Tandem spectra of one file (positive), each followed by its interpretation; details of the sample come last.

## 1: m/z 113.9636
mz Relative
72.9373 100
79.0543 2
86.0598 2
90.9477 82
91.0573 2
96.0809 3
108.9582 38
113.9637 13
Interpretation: Likely iron adduct ion: FeC2H4NO+. Retention time: 3.3 min.

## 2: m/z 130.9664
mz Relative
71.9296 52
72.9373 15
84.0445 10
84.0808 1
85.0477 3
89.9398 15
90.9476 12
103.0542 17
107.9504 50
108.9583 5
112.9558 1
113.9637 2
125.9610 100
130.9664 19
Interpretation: Likely inorganic or metal-containing ion. Retention time: 3.5 min.

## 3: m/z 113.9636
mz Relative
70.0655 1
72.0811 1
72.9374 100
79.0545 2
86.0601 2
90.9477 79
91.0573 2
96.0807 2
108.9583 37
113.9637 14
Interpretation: Likely iron adduct ion: FeC2H4NO+. Retention time: 3.5 min.

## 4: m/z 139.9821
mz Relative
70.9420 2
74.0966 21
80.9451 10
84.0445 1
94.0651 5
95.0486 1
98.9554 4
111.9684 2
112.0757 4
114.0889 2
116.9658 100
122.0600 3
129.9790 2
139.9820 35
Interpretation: Likely inorganic or metal-containing ion. This scan alone may not settle the call. Retention time: 3.5 min.

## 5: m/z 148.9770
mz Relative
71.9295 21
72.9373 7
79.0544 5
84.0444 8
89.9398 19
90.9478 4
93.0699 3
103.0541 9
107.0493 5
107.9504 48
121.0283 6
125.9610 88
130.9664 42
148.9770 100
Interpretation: Likely iron adduct ion: FeC2H7NO3+. Retention time: 3.1 min.

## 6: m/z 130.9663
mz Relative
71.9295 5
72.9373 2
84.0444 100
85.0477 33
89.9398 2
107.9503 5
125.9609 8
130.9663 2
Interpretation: Likely iron adduct ion: FeC2H5NO2+. Retention time: 3.1 min.

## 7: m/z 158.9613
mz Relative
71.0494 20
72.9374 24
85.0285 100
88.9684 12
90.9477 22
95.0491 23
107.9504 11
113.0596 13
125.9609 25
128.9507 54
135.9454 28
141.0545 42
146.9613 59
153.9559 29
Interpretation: Likely inorganic or metal-containing ion. Retention time: 3.1 min.

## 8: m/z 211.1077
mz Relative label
70.0654 52 C4H8N+ (loss of C6H7NO3)
86.0600 9 C4H8NO+ (loss of C6H7NO2)
98.0601 5 C5H8NO+ (loss of C5H7NO2)
114.0550 16 C5H8NO2+ (loss of C5H7NO)
137.0701 3 C7H9N2O+ (loss of C3H6O2)
148.1121 8
165.1023 17 C9H13N2O+ (loss of CH2O2)
172.9521 4
175.1232 4
183.0770 3 C8H11N2O3+ (loss of C2H4)
187.9163 3
193.0971 6 C10H13N2O2+ (loss of H2O)
205.9277 2
211.1077 100 precursor
Interpretation: Tentatively Cyclic-Pro-hyp, O=C1C2CC(O)CN2C(=O)C2CCCN12 or a related isomer (C10H14N2O3, [M+H]+). Retention time: 3.4 min.
Chance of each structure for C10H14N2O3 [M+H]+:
  Cyclic-Pro-hyp, O=C1C2CC(O)CN2C(=O)C2CCCN12: 0.50
  C=CCC1C(=O)N2CCCC2C(=O)N1O: 0.06
  something else: 0.44

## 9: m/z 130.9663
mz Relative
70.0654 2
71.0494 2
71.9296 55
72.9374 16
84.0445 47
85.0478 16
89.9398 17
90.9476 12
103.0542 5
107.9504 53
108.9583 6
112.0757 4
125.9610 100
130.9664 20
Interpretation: Likely inorganic or metal-containing ion. Retention time: 3.2 min.

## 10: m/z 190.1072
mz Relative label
74.0237 12 C2H4NO2+ (loss of C6H12O2)
74.0602 64 C3H8NO+ (loss of C5H8O3)
84.0446 6 C4H6NO+ (loss of C4H10O3)
86.0602 7 C4H8NO+ (loss of C4H8O3)
88.0758 8 C4H10NO+ (loss of C4H6O3)
102.0549 84 C4H8NO2+ (loss of C4H8O2)
112.0757 18 C6H10NO+ (loss of C2H6O3)
120.0655 79 C4H10NO3+ (loss of C4H6O)
151.9764 10
166.9457 30
172.0969 19 C8H14NO3+ (loss of H2O)
184.9563 100
186.9356 17
190.1073 48 precursor
Interpretation: Composition C8H16NO4+; not identified further. Retention time: 3.4 min.

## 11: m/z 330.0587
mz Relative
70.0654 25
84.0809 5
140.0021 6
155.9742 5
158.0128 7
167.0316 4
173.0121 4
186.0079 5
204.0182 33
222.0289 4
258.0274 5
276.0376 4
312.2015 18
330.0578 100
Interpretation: Small ions: 84.0809 C5H10N+, 70.0654 C4H8N+. Possible markers: 84.0809 (lysine or pipecolate immonium), 70.0654 (proline immonium). Retention time: 3.1 min.

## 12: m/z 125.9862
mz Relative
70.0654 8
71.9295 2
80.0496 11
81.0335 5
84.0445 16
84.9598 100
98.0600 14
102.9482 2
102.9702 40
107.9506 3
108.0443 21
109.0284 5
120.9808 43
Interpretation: Likely calcium adduct ion: CaC3H4NO2+. Retention time: 3.5 min.

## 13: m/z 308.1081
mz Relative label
70.0654 15 C4H8N+
88.0393 100 C3H6NO2+
100.0392 22 C4H6NO2+
114.0550 25 C5H8NO2+ (loss of C5H10N2O6)
117.0658 31 C4H9N2O2+ (loss of C6H9NO6)
128.0580 15
129.0658 73 C5H9N2O2+ (loss of C5H9NO6)
145.0608 41 C5H9N2O3+ (loss of C5H9NO5)
146.0447 36 C5H8NO4+ (loss of C5H10N2O4)
157.0609 18 C6H9N2O3+ (loss of C4H9NO5)
175.0713 67 C6H11N2O4+ (loss of C4H7NO4)
272.0872 27 C10H14N3O6+ (loss of 2 H2O)
290.0977 52 C10H16N3O7+ (loss of H2O)
308.1077 33 precursor
Interpretation: Tentatively Aspergillomarasmine A, NC(CNC(CNC(CC(=O)O)C(=O)O)C(=O)O)C(=O)O (C10H17N3O8, [M+H]+). Retention time: 3.0 min.
Chance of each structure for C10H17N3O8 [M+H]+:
  Aspergillomarasmine A, NC(CNC(CNC(CC(=O)O)C(=O)O)C(=O)O)C(=O)O: 0.60
  something else: 0.40

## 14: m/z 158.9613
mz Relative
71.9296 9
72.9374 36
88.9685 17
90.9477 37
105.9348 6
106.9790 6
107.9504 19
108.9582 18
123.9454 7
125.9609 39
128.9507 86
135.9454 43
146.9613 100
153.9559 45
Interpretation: Likely inorganic or metal-containing ion. Retention time: 3.4 min.

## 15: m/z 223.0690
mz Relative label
87.0442 12 C4H7O2+ (loss of C4H5N2NaO2)
91.0541 18 C7H7+ (loss of CH5N2NaO4)
92.0577 18
119.0498 28 C8H7O+ (loss of H5N2NaO3)
120.0524 38
120.0806 20 C8H10N+ (loss of H2NNaO4)
135.0442 10 C8H7O2+ (loss of H5N2NaO2)
136.0474 21
137.1061 7
152.0319 13 C5H7NNaO3+ (loss of C3H5NO)
164.0426 10
166.0864 9
179.1264 46
223.0697 100 precursor
Interpretation: Tentative composition C8H12N2NaO4+. Retention time: 3.5 min.
Chance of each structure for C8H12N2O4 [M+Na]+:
  3-[(2S,5S)-5-methyl-3,6-dioxopiperazin-2-yl]propanoic acid, CC1NC(=O)C(CCC(=O)O)NC1=O: 0.24
  something else: 0.76

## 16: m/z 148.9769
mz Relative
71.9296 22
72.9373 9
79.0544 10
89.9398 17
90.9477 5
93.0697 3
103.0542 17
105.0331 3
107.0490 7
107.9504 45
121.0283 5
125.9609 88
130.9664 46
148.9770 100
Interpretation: Likely iron adduct ion: FeC2H7NO3+. Retention time: 3.3 min.

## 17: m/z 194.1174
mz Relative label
84.0444 5 C4H6NO+ (loss of C7H10O)
98.0600 2
107.0491 14 C7H7O+ (loss of C4H9NO)
120.0807 1
130.0498 5
135.0440 99 C8H7O2+ (loss of C3H9N)
148.0754 5 C9H10NO+ (loss of C2H6O)
166.0863 2
176.0707 2
184.9565 2
194.1176 100 precursor
Interpretation: Tentatively (4-carboxyphenyl)methyl-trimethylazanium, C[N+](C)(C)Cc1ccc(C(=O)O)cc1 or a related isomer (C11H16NO2, [M]+). Retention time: 3.1 min.
Chance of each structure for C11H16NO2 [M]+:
  (4-carboxyphenyl)methyl-trimethylazanium, C[N+](C)(C)Cc1ccc(C(=O)O)cc1: 0.33
  (3-carboxyphenyl)methyl-trimethylazanium, C[N+](C)(C)Cc1cccc(C(=O)O)c1: 0.06
  something else: 0.61

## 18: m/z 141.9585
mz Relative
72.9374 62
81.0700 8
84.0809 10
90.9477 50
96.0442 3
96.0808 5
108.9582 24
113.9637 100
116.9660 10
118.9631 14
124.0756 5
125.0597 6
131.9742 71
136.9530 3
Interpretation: Likely inorganic or metal-containing ion. Retention time: 3.5 min.

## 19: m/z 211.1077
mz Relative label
70.0654 53 C4H8N+ (loss of C6H7NO3)
84.0444 2
86.0601 10 C4H8NO+ (loss of C6H7NO2)
86.0964 2
96.0442 2
98.0599 5 C5H8NO+ (loss of C5H7NO2)
114.0550 15 C5H8NO2+ (loss of C5H7NO)
148.1122 5
165.1022 19 C9H13N2O+ (loss of CH2O2)
175.1229 3
187.9167 2
193.0972 7 C10H13N2O2+ (loss of H2O)
205.9282 2
211.1076 100 precursor
Interpretation: Tentatively Cyclic-Pro-hyp, O=C1C2CC(O)CN2C(=O)C2CCCN12 or a related isomer (C10H14N2O3, [M+H]+). Class: Carboxylic acids and derivatives. Retention time: 3.5 min.
Chance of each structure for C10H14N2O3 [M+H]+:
  Cyclic-Pro-hyp, O=C1C2CC(O)CN2C(=O)C2CCCN12: 0.51
  C=CCC1C(=O)N2CCCC2C(=O)N1O: 0.06
  something else: 0.43

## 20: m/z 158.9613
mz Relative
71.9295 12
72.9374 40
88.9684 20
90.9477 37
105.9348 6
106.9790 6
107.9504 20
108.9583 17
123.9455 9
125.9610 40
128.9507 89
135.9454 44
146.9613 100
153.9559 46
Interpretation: Likely inorganic or metal-containing ion. Retention time: 3.5 min.

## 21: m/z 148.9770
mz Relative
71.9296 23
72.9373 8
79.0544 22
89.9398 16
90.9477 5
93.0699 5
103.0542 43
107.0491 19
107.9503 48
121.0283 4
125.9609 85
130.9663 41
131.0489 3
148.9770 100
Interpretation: Likely iron adduct ion: FeC2H7NO3+. Retention time: 3.4 min.

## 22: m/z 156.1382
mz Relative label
70.0654 85 C4H8N+ (loss of C5H10O)
71.0687 40
82.0652 27 C5H8N+ (loss of C4H10O)
83.0685 21
85.0886 34
86.0965 16 C5H12N+ (loss of C4H6O)
88.0756 32 C4H10NO+ (loss of C5H8)
100.0756 17 C5H10NO+ (loss of C4H8)
100.0947 17
110.0712 12
128.0705 11
128.0903 47
138.1276 19 C9H16N+ (loss of H2O)
156.1382 100 precursor
Interpretation: C9H18NO+; most likely C9H17NO as [M+H]+. No structure assigned. Retention time: 3.3 min.

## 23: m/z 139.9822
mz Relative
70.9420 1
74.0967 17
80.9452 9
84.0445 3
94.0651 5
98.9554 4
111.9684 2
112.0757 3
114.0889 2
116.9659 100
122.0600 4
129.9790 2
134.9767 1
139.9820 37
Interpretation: Likely inorganic or metal-containing ion. This scan alone may not settle the call. Retention time: 3.4 min.

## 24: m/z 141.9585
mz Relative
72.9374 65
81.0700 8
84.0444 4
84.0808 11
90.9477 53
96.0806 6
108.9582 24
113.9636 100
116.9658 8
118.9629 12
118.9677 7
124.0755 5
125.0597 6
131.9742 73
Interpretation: Likely inorganic or metal-containing ion. Retention time: 3.3 min.

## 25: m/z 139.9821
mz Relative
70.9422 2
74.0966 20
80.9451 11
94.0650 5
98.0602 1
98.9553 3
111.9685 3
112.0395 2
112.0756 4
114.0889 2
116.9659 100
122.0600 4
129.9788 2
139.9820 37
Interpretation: Likely inorganic or metal-containing ion. This scan alone may not settle the call. Retention time: 3.2 min.

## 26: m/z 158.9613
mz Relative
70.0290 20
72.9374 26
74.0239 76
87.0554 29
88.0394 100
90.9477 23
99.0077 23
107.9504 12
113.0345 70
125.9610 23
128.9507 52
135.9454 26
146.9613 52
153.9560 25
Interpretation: Likely inorganic or metal-containing ion. This scan alone may not settle the call. Retention time: 3.7 min.

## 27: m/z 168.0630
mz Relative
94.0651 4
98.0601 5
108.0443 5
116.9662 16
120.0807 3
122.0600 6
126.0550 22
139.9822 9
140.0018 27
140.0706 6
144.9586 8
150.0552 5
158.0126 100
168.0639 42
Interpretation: Composition C6H11NNaO3+; not identified further. This ion alone may not settle the call. Some main peaks are unassigned, so the spectrum may be mixed. Retention time: 3.0 min.

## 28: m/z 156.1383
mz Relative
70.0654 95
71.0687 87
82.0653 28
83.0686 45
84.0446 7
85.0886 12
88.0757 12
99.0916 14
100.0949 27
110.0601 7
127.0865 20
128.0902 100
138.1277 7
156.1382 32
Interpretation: Composition C9H18NO+; not identified further. This scan alone may not settle the call. Retention time: 3.1 min.

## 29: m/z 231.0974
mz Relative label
74.0603 47 C3H8NO+ (loss of C6H7NO4)
84.0445 97 C4H6NO+ (loss of C5H9NO4)
102.0549 34 C4H8NO2+ (loss of C5H7NO3)
112.0756 3
120.0655 100 C4H10NO3+ (loss of C5H5NO2)
130.0498 13 C5H8NO3+ (loss of C4H7NO2)
139.0866 3
140.0705 21 C7H10NO2+ (loss of C2H5NO3)
167.0814 4 C8H11N2O2+ (loss of CH2O2 + H2O)
168.0654 1
169.0607 3
185.0921 8 C8H13N2O3+ (loss of CH2O2)
213.0871 18 C9H13N2O4+ (loss of H2O)
231.0986 9 precursor
Interpretation: Tentatively Glu-Thr, CC(O)C(NC(=O)C(N)CCC(=O)O)C(=O)O or a related isomer (C9H16N2O6, [M+H-H2O]+). Retention time: 3.6 min.
Chance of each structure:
  CC(O)C(NC(=O)C1CCC(=O)N1)C(=O)O as [M+H]+: 0.25
  Glu-Thr, CC(O)C(NC(=O)C(N)CCC(=O)O)C(=O)O as [M+H-H2O]+: 0.20
  gamma-glutamylthreonine, CC(O)C(NC(=O)CCC(N)C(=O)O)C(=O)O as [M+H-H2O]+: 0.04
  something else: 0.51

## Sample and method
Organism or sample type: Ampelomyces
MS platform: Q Exactive
Preparation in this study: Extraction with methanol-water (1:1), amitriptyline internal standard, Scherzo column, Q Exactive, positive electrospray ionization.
Extract: methanol-water (1:1)
Method: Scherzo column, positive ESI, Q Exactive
Material: fungal Filtrate
Study: Tomato Endophyte Positive Mode
Tags: Tomato, Endophyte
